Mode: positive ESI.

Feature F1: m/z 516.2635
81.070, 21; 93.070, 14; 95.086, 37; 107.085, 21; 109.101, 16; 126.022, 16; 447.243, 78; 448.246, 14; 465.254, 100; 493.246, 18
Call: Candidate ion formulas, none certain: C25H42NO8S+ 0.08. Small ions: 109.101 C8H13+, 107.085 C8H11+, 95.086 C7H11+, 93.070 C7H9+, 81.070 C6H9+. tR 4.8 min.

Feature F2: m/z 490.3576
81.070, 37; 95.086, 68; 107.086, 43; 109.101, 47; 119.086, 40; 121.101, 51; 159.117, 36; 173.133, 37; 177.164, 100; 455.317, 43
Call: Candidate ion formulas, none certain: C26H52NO5S+ 0.18. Small ions: 173.133 C13H17+, 159.117 C12H15+, 121.101 C9H13+, 119.086 C9H11+, 109.101 C8H13+, 107.086 C8H11+, 95.086 C7H11+, 81.070 C6H9+. tR 4.6 min.

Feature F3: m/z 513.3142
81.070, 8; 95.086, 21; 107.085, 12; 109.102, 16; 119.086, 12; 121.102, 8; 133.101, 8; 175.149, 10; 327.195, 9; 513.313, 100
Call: Candidate ion formulas, none certain: C30H45N2O3S+ 0.12. Small ions: 133.101 C10H13+, 121.102 C9H13+, 119.086 C9H11+, 109.102 C8H13+, 107.085 C8H11+, 95.086 C7H11+, 81.070 C6H9+. tR 4.6 min.

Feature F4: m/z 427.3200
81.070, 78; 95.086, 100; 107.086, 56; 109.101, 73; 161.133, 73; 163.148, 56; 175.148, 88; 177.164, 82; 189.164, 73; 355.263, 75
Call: Small ions: 163.148 C12H19+, 161.133 C12H17+, 109.101 C8H13+, 107.086 C8H11+, 95.086 C7H11+, 81.070 C6H9+. tR 4.4 min.

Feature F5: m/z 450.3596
95.085, 10 C7H11+; 107.086, 10 C8H11+; 145.101, 9 C11H13+; 159.117, 9 C12H15+; 213.164, 14 C16H21+; 227.180, 10 C17H23+; 397.311, 100 C27H41O2+ (2 H2O + NH3 lost); 398.314, 32; 415.321, 32 C27H43O3+ (H2O + NH3 lost); 416.326, 12
Call: Likely formula C27H44O4 ([M+NH4]+, ion C27H48NO4+). Likely class: Steroids and steroid derivatives. Estimated probability 0.90. tR 4.4 min.
Ranked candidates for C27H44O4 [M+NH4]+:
3beta,7alpha-Dihydroxy-5-cholestenoate, CC(CCCC(C)C1CCC2C3C(O)C=C4CC(O)CCC4(C)C3CCC12C)C(=O)O: 0.17
CC(CCCC(C)C1CCC2C3=CCC4CC(O)CCC4(C)C3CC(O)C21C)C(=O)O (in silico): 0.03
other: 0.80

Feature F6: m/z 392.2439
67.055, 63 C5H7+; 81.070, 100 C6H9+; 95.086, 95 C7H11+; 109.101, 52 C8H13+; 123.117, 36 C9H15+; 137.133, 24 C10H17+; 149.024, 72 C8H5O3+; 293.247, 47 C19H33O2+ (H5NO3S lost); 327.261, 29; 373.268, 23
Call: Likely formula C19H34O5S ([M+NH4]+, ion C19H38NO5S+). Estimated probability 0.74. tR 4.8 min.

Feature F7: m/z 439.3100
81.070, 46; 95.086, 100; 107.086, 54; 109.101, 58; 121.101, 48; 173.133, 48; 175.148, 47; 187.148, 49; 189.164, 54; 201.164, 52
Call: Candidate ion formulas, none certain: C31H39N2+ 0.24. Small ions: 173.133 C13H17+, 121.101 C9H13+, 109.101 C8H13+, 107.086 C8H11+, 95.086 C7H11+, 81.070 C6H9+. tR 4.3 min.

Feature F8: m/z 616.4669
57.034, 6 C3H5O+; 59.050, 100 C3H7O+; 115.075, 4 C6H11O2+; 117.091, 43 C6H13O2+; 175.133, 16 C9H19O3+; 208.061, 5 C10H10NO4+; 233.175, 5 C12H25O4+; 592.323, 5
Call: [M+NH4]+ of C30H62O11, probably PPG (10), CC(O)COC(C)COC(C)COC(C)COC(C)COC(C)COC(C)COC(C)COC(C)COC(C)CO. Likely class: Organooxygen compounds. Estimated probability 0.80. tR 4.6 min.
Ranked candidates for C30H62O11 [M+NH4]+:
PPG (10), CC(O)COC(C)COC(C)COC(C)COC(C)COC(C)COC(C)COC(C)COC(C)COC(C)CO: 0.80
CC(O)COC(C)COC(C)COC(C)COC(C)COCC(C)OCC(C)OCC(C)OCC(C)OCC(C)O: 0.06
other: 0.14

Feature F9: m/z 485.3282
59.050, 28 C3H7O+; 69.045, 45; 95.085, 45 C7H11+; 119.086, 43 C9H11+; 173.133, 30 C13H17+; 175.148, 31 C13H19+; 189.164, 34 C14H21+; 191.143, 29 C13H19O+; 203.180, 100 C15H23+; 439.321, 47 C29H43O3+ (CH2O2 lost)
Call: Likely formula C30H44O5 ([M+H]+, ion C30H45O5+). A better scan would help confirm this. Estimated probability 0.73. tR 4.8 min.
Ranked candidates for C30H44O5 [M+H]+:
C=C(C)C1CCC2(C(=O)O)CCC3(C(=O)O)C(CCC4C5(C)CCC(=O)C(C)(C)C5CCC43C)C12: 0.16
CC1CCC2(C(=O)O)CCC3(C)C(=CCC4C5(C)CCC(O)C(C)(C(=O)O)C5=CCC43C)C2C1C: 0.03
other: 0.81

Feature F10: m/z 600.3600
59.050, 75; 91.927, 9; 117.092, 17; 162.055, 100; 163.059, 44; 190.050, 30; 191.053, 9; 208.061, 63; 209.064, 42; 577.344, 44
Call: Small ions: 117.092 C6H13O2+, 59.050 C3H7O+. tR 4.6 min.

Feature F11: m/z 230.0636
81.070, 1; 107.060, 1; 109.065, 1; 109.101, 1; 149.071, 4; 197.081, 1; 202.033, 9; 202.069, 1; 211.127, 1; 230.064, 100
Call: Ion formula C13H12NOS+; adduct and structure open. A better scan would help confirm this. tR 4.6 min.

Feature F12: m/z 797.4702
85.029, 34 C4H5O2+; 95.086, 49 C7H11+; 109.102, 50 C8H13+; 135.117, 34 C10H15+; 141.018, 100 C6H5O4+; 177.164, 37 C13H21+; 203.180, 51 C15H23+; 217.195, 41 C16H25+; 423.362, 94 C30H47O+; 441.375, 56 C30H49O2+
Call: Tentatively Soyasaponin III, CC1(C)CC(O)C2(C)CCC3(C)C(=CCC4C5(C)CCC(OC6OC(C(=O)O)C(O)C(O)C6OC6OC(CO)C(O)C(O)C6O)C(C)(CO)C5CCC43C)C2C1 or a related isomer (C42H68O14, [M+H]+). Estimated probability 0.52. tR 4.4 min.
Ranked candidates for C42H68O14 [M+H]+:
Soyasaponin III, CC1(C)CC(O)C2(C)CCC3(C)C(=CCC4C5(C)CCC(OC6OC(C(=O)O)C(O)C(O)C6OC6OC(CO)C(O)C(O)C6O)C(C)(CO)C5CCC43C)C2C1: 0.29
other: 0.71

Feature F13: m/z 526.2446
81.070, 7 C6H9+; 95.086, 7 C7H11+; 107.086, 11 C8H11+; 123.117, 8 C9H15+; 126.022, 12 C2H8NO3S+; 151.075, 5 C9H11O2+; 197.081, 100 C10H13O4+; 198.085, 13; 235.097, 5 C13H15O4+; 237.114, 5 C13H17O4+
Call: Best ion formula, uncertain: C26H40NO8S+. A better scan would help confirm this. Estimated probability 0.69. tR 4.6 min.
Ranked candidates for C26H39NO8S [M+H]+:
COc1c(O)c(C)c(CC=C(C)CCC=C(C)CCC=C(C)C(=O)NCCS(=O)(=O)O)c(O)c1OC (in silico): 0.10
other: 0.90

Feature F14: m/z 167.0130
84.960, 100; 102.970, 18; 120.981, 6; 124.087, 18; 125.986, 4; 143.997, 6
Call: Reads as calcium adduct ion (CaC5H7N2O2+). Estimated probability 0.89. tR 4.4 min.

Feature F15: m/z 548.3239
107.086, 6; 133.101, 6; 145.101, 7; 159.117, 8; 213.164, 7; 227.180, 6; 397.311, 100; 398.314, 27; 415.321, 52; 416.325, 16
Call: Likely formula C27H46O8S ([M+NH4]+, ion C27H50NO8S+). tR 4.4 min.

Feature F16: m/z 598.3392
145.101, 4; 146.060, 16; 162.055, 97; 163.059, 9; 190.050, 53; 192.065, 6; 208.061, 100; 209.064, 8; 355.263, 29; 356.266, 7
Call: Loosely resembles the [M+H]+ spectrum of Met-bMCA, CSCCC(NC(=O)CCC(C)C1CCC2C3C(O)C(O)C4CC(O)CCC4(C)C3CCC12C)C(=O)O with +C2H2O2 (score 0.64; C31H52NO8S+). tR 4.8 min.

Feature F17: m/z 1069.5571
85.029, 76 C4H5O2+; 95.086, 32 C7H11+; 109.101, 28 C8H13+; 127.039, 50 C6H7O3+; 141.018, 29 C6H5O4+; 145.050, 90 C6H9O4+; 201.164, 27 C15H21+; 203.180, 27 C15H23+; 423.362, 100 C30H47O+; 424.366, 28
Call: Likely Soyasaponin bg, CC1=C(O)C(=O)CC(OC2CC(C)(C)CC3C4=CCC5C6(C)CCC(OC7OC(C(=O)O)C(O)C(O)C7OC7OC(CO)C(O)C(O)C7OC7OC(C)C(O)C(O)C7O)C(C)(CO)C6CCC5(C)C4(C)CCC23C)O1 or a close isomer (C54H84O21, [M+H]+). Estimated probability 0.90. tR 4.6 min.
Ranked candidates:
Soyasaponin bg, CC1=C(O)C(=O)CC(OC2CC(C)(C)CC3C4=CCC5C6(C)CCC(OC7OC(C(=O)O)C(O)C(O)C7OC7OC(CO)C(O)C(O)C7OC7OC(C)C(O)C(O)C7O)C(C)(CO)C6CCC5(C)C4(C)CCC23C)O1 as [M+H]+: 0.21
Primulic acid, CC1OC(OC2C(OC3CCC4(C)C(CCC5(C)C4CC=C4C6CC(C)(C)CCC6(CO)C(O)CC45C)C3(C)C)OC(C(=O)O)C(OC3OC(COC4OC(CO)C(O)C(O)C4O)C(O)C(O)C3O)C2O)C(O)C(O)C1O as [M+H-2H2O]+: 0.03
other: 0.76

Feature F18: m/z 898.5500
81.034, 11 C5H5O+; 86.097, 8; 97.028, 30 C5H5O2+; 99.044, 8 C5H7O2+; 109.029, 94 C6H5O2+; 127.039, 97 C6H7O3+; 169.050, 25 C8H9O4+; 187.060, 100 C8H11O5+; 229.071, 11 C10H13O6+; 247.081, 66 C10H15O7+
Call: Best ion formula, uncertain: C47H80NO15+. Estimated probability 0.66. tR 4.8 min.

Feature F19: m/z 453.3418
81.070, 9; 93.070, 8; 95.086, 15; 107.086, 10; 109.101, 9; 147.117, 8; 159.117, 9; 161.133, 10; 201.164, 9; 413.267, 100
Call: Small ions: 161.133 C12H17+, 159.117 C12H15+, 147.117 C11H15+, 109.101 C8H13+, 107.086 C8H11+, 95.086 C7H11+, 93.070 C7H9+, 81.070 C6H9+. tR 4.8 min.

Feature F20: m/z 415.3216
81.070, 13 C6H9+; 95.086, 13 C7H11+; 109.101, 12 C8H13+; 118.086, 14; 133.101, 13 C10H13+; 145.101, 13 C11H13+; 159.117, 13 C12H15+; 397.311, 100 C27H41O2+ (H2O lost); 398.314, 34; 415.325, 12 C27H43O3+ precursor
Call: Likely trihydroxycholestanoic acid, CC(CCCC(C)C1CCC2C3C(O)CC4CC(O)CCC4(C)C3CC(O)C12C)C(=O)O or a close isomer (C27H46O5, [M+H-2H2O]+). Estimated probability 0.75. tR 4.4 min.
Ranked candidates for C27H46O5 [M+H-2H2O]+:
trihydroxycholestanoic acid, CC(CCCC(C)C1CCC2C3C(O)CC4CC(O)CCC4(C)C3CC(O)C12C)C(=O)O: 0.21
CC(CCCC(C)C1CC(O)C2C3C(O)CC4CC(O)CCC4(C)C3CCC12C)C(=O)O: 0.04
CCC1C(O)C2C(CC(O)C3(C)C(C(C)CC(C)C(=O)O)CCC23)C2(C)CCC(O)CC12: 0.03
other: 0.72

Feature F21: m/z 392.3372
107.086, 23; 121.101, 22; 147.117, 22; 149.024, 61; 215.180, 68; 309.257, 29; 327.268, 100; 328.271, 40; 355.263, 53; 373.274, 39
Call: Small ions: 147.117 C11H15+, 121.101 C9H13+, 107.086 C8H11+. tR 4.4 min.

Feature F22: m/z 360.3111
59.061, 30; 67.055, 60 C5H7+; 81.070, 84 C6H9+; 83.086, 61 C6H11+; 95.086, 100 C7H11+; 107.085, 31 C8H11+; 109.101, 63 C8H13+; 121.101, 56 C9H13+; 135.117, 32 C10H15+; 279.232, 100 C18H31O2+ (C2H11NO2 lost)
Call: Likely formula C20H38O4 ([M+NH4]+, ion C20H42NO4+). Estimated probability 0.85. tR 4.6 min.

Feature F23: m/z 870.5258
85.029, 85 C4H5O2+; 97.028, 40 C5H5O2+; 109.029, 62 C6H5O2+; 127.039, 84 C6H7O3+; 145.050, 20 C6H9O4+; 157.050, 17 C7H9O4+; 169.049, 13 C8H9O4+; 175.060, 100 C7H11O5+; 187.060, 15 C8H11O5+; 205.071, 79 C8H13O6+
Call: Likely formula C45H72O15 ([M+NH4]+, ion C45H76NO15+). A better scan would help confirm this. Estimated probability 0.77. tR 4.6 min.

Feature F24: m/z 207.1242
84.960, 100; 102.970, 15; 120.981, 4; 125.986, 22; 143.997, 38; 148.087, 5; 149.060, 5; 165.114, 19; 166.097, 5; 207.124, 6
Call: Best ion formula, uncertain: C10H15N4O+. This spectrum alone may not be enough to confirm it. Some main peaks are unassigned, so the spectrum may be mixed. tR 4.6 min.

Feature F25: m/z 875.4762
58.999, 5; 88.067, 5; 287.074, 45 C10H16NaO8+; 297.689, 5; 356.321, 5; 401.106, 42; 413.265, 10 C24H38NaO4+; 419.116, 49; 583.290, 6; 875.476, 100 C45H72NaO15+ precursor
Call: Likely formula C45H72O15 ([M+Na]+, ion C45H72NaO15+). Estimated probability 0.70. tR 4.8 min.

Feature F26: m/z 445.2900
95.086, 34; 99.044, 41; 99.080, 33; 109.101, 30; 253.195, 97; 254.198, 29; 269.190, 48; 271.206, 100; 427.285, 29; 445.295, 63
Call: Candidate ion formulas, none certain: C22H41N2O7+ 0.16. Small ions: 109.101 C8H13+, 95.086 C7H11+. tR 4.5 min.

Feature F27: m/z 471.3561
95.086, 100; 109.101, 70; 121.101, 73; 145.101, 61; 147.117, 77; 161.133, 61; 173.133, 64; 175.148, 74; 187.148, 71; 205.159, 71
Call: Candidate ion formulas, none certain: C22H52N2O6P+ 0.11. Small ions: 173.133 C13H17+, 161.133 C12H17+, 147.117 C11H15+, 145.101 C11H13+, 121.101 C9H13+, 109.101 C8H13+, 95.086 C7H11+. tR 4.8 min.

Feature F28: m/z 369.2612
60.081, 6; 81.070, 3 C6H9+; 85.029, 32 C4H5O2+; 95.085, 2 C7H11+; 109.101, 2 C8H13+; 124.087, 1; 189.163, 1 C14H21+; 310.273, 2; 324.291, 7; 369.261, 100 C19H38NaO5+ precursor
Call: Best ion formula, uncertain: C19H38NaO5+. Estimated probability 0.54. tR 4.7 min.

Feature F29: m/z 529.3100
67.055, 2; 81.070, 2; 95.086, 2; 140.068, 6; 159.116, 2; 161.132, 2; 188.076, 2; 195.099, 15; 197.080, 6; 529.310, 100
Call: Small ions: 95.086 C7H11+, 81.070 C6H9+, 67.055 C5H7+. tR 4.6 min.

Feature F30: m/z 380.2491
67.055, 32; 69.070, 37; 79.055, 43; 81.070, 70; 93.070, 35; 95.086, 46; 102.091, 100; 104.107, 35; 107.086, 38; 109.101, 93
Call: Small ions: 109.101 C8H13+, 107.086 C8H11+, 104.107 C5H14NO+, 95.086 C7H11+, 93.070 C7H9+, 81.070 C6H9+, 79.055 C6H7+, 69.070 C5H9+, 67.055 C5H7+. tR 4.5 min.

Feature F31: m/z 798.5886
145.101, 9 C11H13+; 309.257, 53 C23H33+; 310.261, 11; 337.253, 17 C24H33O+; 355.264, 46 C24H35O2+; 356.267, 10; 373.274, 80 C24H37O3+; 374.278, 17; 391.285, 100 C24H39O4+; 392.288, 24
Call: Likely 12-Ketolithocholic acid, CC(CCC(=O)O)C1CCC2C3CCC4CC(O)CCC4(C)C3CC(=O)C12C or a close isomer (C24H38O4, [2M+NH4]+). Another ion of the same compound would help confirm this. Estimated probability 0.75. tR 4.7 min.

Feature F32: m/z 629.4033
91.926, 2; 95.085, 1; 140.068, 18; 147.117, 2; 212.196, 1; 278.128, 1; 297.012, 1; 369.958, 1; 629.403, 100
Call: Best ion formula, uncertain: C37H57O8+. A better scan would help confirm this. tR 4.5 min.

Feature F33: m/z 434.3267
69.034, 7 C4H5O+; 81.070, 4 C6H9+; 107.086, 13 C8H11+; 119.086, 100 C9H11+; 120.089, 52; 121.093, 4; 135.081, 29 C9H11O+; 136.084, 18; 434.327, 9 C26H44NO4+ precursor
Call: Ion formula C26H44NO4+; adduct and structure open. A better scan would help confirm this. Estimated probability 0.91. tR 4.8 min.

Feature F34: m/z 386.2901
60.081, 19 C3H10N+; 81.070, 21 C6H9+; 83.086, 21 C6H11+; 95.086, 67 C7H11+; 109.101, 55 C8H13+; 165.164, 19 C12H21+; 183.175, 23 C12H23O+; 323.237, 28; 369.243, 36; 386.290, 100 C21H40NO5+ precursor
Call: Best ion formula, uncertain: C21H40NO5+. Estimated probability 0.76. tR 4.4 min.

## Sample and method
Organism or sample type: Mus musculus
MS platform: Q Exactive
Study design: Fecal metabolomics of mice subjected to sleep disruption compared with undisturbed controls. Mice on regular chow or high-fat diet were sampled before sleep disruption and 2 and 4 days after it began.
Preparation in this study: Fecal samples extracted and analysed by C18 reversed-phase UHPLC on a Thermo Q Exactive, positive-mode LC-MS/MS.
Sample: medium: regular chow diet; latitude and longitude as deposited: 42.06 N, 87.67 W; material: feces; method: C18 RP UHPLC, Q Exactive, positive mode; time: day 4 of sleep disruption; treatment: sleep disruption; strain: C57BL/6N
Data set: ONR MouseStudy
MassIVE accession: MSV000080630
